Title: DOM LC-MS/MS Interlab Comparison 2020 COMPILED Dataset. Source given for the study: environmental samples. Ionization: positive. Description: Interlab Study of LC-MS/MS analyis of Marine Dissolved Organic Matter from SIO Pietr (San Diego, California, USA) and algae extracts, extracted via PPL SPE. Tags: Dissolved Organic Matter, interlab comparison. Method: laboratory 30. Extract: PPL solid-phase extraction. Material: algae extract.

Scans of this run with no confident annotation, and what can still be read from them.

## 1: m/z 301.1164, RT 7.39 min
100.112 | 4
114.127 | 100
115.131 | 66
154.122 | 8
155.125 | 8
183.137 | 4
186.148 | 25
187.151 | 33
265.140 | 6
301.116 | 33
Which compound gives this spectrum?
Ion formula C13H23ClNaO4+; adduct and structure open. A better scan would help confirm this. Much of the strong signal is not assigned to this ion.

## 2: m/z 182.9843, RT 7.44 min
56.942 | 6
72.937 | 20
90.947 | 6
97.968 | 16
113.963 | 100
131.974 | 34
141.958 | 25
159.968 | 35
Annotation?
Reads as inorganic or metal-containing ion. Estimated probability 0.80.

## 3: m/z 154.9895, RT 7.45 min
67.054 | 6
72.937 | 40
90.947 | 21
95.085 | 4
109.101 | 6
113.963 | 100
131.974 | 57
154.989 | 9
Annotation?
Reads as inorganic or metal-containing ion. Estimated probability 0.80.
